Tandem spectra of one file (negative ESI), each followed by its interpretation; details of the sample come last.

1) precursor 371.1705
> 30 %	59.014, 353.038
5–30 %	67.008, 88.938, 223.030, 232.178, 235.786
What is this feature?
Tentative composition C18H27O8-. This scan alone may not settle the call. Some main peaks are unassigned, so the spectrum may be mixed. The spectrum may be mixed. Retention time: 1.4 min. Collision energy 30.

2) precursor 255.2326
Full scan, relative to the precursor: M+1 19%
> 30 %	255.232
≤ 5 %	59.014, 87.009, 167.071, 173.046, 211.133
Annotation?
Likely formula C16H32O2 ([M-H]-, ion C16H31O2-). Retention time: 1.4 min. Collision energy 30.

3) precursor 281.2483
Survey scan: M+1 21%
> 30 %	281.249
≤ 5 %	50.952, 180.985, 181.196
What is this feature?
Tentative composition C18H33O2-. Retention time: 1.4 min. Collision energy 30.

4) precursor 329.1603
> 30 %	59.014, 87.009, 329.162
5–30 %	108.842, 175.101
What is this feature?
Tentative composition C16H25O7-. The spectrum may be mixed. Retention time: 1.4 min. Collision energy 30.
Peak formulas, by exact mass: 59.014 C2H3O2-; 87.009 C3H3O3-; 329.162 precursor

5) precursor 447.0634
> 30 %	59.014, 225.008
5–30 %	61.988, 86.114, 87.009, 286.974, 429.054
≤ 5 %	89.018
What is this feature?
No confident match or formula. The spectrum may be mixed. Retention time: 1.4 min. Collision energy 30.

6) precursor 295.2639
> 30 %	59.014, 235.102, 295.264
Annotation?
Tentative composition C19H35O2-. This scan alone may not settle the call. The spectrum may be mixed. Retention time: 1.4 min. Collision energy 30.
Peak formulas, by exact mass: 59.014 C2H3O2-; 295.264 precursor

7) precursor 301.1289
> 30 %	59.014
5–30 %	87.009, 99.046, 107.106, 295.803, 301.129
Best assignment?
Tentative composition C14H21O7-. The spectrum may be mixed. Retention time: 1.4 min. Collision energy 30.
Peak formulas, by exact mass: 59.014 C2H3O2-; 87.009 C3H3O3-; 99.046 C5H7O2-; 301.129 precursor

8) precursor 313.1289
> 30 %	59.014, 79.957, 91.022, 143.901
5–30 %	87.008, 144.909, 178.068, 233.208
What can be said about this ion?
The ion is C15H21O7-. Another ion of the same compound would help confirm this. Some main peaks are unassigned, so the spectrum may be mixed. The spectrum may be mixed. Retention time: 1.4 min. Collision energy 30.

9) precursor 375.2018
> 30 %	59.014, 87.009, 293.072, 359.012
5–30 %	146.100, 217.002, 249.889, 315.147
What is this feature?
The ion is C18H31O8-. This scan alone may not settle the call. The spectrum may be mixed. Retention time: 1.4 min. Collision energy 30.

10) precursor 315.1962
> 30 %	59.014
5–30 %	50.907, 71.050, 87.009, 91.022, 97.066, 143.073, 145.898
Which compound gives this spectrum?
Tentative composition C20H27O3-. The spectrum may be mixed. Retention time: 1.4 min. Collision energy 30.
Chance of each structure for C20H28O3 [M-H]-: Euniolide, C=C1C(=O)OC2CC(C)=CCCC(C)=CCCC3(C)OC3CC12 0.06; CC1=CCCC2(C)OC2CCC(C)=CC2OC(=O)C(C)=C2CC1 0.04; other 0.90
Peak formulas, by exact mass: 59.014 C2H3O2-; 71.050 C4H7O-; 87.009 C3H3O3-; 97.066 C6H9O-

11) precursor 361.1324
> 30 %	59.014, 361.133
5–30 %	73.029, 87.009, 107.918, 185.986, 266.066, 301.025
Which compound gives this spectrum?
Not annotated. The spectrum may be mixed. Retention time: 1.4 min. Collision energy 30.

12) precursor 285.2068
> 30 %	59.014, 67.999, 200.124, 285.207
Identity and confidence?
The ion is C16H29O4-. The spectrum may be mixed. Retention time: 1.4 min. Collision energy 30.

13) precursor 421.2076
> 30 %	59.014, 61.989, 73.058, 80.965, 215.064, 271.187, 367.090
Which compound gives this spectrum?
Tentative composition C19H33O10-. This scan alone may not settle the call. Some main peaks are unassigned, so the spectrum may be mixed. The spectrum may be mixed. Retention time: 1.4 min. Collision energy 30.

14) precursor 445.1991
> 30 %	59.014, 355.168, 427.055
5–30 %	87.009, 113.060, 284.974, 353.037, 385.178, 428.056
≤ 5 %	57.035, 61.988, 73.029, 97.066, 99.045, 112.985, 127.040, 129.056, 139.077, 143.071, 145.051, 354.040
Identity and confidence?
No confident match or formula. The spectrum may be mixed. Retention time: 1.4 min. Collision energy 30.

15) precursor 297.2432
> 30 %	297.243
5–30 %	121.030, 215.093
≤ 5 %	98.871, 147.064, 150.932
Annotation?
The ion is C18H33O3-. This scan alone may not settle the call. The spectrum may be mixed. Retention time: 1.4 min. Collision energy 30.

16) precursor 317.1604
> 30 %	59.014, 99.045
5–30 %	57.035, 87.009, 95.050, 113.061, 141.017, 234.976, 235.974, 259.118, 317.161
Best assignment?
Tentative composition C15H25O7-. The spectrum may be mixed. Retention time: 1.4 min. Collision energy 30.
Peak formulas, by exact mass: 57.035 C3H5O-; 59.014 C2H3O2-; 87.009 C3H3O3-; 95.050 C6H7O-; 99.045 C5H7O2-; 113.061 C6H9O2-; 259.118 C12H19O6-; 317.161 precursor

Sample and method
Organism or sample type: Caenorhabditis elegans
Mass spectrometer: Thermo Orbitrap ID-X Tribrid
Preparation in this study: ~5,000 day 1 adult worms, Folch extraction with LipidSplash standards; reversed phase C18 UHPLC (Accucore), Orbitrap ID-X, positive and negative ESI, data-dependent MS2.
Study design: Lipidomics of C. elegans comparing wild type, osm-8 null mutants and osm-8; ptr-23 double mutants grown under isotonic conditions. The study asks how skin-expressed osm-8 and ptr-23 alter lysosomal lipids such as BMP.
This injection: medium: NGM plates with OP50, 51 mM NaCl; genotype: osm-8(dr170) ptr-23(dr180) double mutant; method: negative mode lipidomics, C18; time: day 1 adult; material: whole worms (day 1 adults)
Study: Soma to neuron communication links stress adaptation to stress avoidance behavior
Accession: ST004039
